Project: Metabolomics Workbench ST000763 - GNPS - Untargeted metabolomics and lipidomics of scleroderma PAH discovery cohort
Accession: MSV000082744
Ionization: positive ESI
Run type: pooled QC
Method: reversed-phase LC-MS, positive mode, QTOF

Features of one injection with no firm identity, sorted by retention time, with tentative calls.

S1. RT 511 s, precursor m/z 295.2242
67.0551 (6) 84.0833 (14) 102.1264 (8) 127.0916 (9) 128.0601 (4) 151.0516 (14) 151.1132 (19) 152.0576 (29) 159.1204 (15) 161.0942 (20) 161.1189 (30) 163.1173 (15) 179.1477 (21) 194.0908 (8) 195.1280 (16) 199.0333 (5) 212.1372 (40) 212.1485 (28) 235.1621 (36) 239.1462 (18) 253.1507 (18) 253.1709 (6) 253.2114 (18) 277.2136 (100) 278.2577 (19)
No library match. Formula: undetermined. Losses from the precursor: H2O to 277.2136. Small ions: 67.0551 C5H7+.

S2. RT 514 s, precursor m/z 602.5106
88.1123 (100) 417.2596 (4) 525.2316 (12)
Best ion formula, uncertain: C36H69NNaO4+. This ion alone may not settle the call. (p = 0.82)

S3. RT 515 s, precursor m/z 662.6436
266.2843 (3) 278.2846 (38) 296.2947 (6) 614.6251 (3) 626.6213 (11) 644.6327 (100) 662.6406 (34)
Tentatively the lipid Cer 43:2;O2 (C43H83NO3, [M+H]+). (p = 0.59)

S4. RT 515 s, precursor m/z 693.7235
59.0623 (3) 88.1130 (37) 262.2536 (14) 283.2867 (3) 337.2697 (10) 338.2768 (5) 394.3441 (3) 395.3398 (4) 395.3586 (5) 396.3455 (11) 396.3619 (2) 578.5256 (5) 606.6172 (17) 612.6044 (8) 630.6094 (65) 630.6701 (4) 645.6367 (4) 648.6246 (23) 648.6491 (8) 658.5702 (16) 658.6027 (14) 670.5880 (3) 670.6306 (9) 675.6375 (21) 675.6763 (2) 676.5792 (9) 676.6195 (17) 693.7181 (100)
Reads as inorganic or metal-containing ion. A better scan would help confirm this. (p = 0.78)

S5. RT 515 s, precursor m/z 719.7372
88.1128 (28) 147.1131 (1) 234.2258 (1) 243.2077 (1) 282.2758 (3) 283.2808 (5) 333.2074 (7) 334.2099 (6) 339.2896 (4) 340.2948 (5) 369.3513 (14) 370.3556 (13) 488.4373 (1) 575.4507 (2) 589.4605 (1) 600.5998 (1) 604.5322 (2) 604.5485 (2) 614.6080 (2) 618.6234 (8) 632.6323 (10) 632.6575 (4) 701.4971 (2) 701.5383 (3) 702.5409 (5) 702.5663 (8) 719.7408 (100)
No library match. Tentative formulas, best first: C47H95N2O2+ (score 0.28, explains 49%). Small ions: 88.1128 C5H14N+.

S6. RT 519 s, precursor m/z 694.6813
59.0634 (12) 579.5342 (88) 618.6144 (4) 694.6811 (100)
Reads as inorganic or metal-containing ion. (p = 0.80)

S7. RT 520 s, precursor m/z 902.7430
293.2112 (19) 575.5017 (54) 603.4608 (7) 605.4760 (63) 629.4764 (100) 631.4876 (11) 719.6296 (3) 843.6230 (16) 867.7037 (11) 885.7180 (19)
Main product ions: 629.4764 C39H65O6+, 605.4760 C37H65O6+, 575.5017 C37H67O4+. Best ion formula, uncertain: C55H100NO8+.

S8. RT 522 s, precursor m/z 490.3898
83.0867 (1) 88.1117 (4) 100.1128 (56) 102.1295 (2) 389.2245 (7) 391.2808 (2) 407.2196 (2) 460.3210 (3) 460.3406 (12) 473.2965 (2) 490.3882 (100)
Peaks explained: 460.3406 C28H46NO4+, 100.1128 C6H14N+, 88.1117 C5H14N+. Best ion formula, uncertain: C30H52NO4+. (p = 0.77)

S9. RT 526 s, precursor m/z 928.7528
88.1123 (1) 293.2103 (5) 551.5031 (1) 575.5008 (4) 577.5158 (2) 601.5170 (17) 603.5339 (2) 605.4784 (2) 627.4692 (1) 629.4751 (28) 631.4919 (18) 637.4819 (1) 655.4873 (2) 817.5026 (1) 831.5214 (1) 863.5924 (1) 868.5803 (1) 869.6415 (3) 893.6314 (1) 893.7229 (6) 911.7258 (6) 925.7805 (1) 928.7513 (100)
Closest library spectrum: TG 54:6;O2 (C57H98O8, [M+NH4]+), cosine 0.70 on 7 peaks; too weak to name it. Formula: undetermined. Losses from the precursor: NH3 to 911.7258, H2O + NH3 to 893.7229.

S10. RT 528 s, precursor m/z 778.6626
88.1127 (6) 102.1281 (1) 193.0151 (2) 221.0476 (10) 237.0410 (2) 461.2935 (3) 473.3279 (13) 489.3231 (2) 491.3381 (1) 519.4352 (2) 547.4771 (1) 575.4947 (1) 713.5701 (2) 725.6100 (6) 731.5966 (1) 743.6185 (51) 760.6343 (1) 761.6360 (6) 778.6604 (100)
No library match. Formula: undetermined. Losses from the precursor: NH3 to 761.6360. Small ions: 88.1127 C5H14N+.

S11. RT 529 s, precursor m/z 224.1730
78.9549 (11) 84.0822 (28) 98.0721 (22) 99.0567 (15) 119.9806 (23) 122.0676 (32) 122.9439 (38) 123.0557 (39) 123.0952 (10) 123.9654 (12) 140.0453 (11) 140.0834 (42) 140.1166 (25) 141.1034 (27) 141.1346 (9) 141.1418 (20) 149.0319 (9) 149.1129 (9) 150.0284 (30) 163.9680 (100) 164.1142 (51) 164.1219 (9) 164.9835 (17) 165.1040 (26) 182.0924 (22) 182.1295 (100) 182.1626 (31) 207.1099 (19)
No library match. Formula: undetermined. Losses from the precursor: C2H2O to 182.1626.

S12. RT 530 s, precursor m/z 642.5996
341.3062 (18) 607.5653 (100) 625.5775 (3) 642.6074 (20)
Best ion formula, uncertain: C39H80NO5+.

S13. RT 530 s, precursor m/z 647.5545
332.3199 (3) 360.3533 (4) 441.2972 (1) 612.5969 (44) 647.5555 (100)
Best ion formula, uncertain: C39H76NaO5+.

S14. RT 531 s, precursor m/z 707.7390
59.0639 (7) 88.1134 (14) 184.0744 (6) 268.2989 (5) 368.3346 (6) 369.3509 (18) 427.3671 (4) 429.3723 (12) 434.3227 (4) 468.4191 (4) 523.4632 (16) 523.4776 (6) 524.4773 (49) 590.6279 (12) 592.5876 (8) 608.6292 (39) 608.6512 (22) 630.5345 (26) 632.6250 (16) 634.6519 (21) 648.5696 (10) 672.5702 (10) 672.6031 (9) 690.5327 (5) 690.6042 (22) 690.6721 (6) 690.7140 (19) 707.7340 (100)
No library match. Formula: undetermined. Losses from the precursor: NH3 to 690.7140. Small ions: 88.1134 C5H14N+.

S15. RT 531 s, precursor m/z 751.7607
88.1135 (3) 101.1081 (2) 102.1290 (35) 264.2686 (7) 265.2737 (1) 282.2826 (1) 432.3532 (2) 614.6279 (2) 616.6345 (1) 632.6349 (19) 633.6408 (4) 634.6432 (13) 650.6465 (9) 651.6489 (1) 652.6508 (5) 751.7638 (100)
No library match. Tentative formulas, best first: C48H99N2O3+ (score 0.09, explains 48%). Small ions: 102.1290 C6H16N+, 101.1081 C5H13N2+.
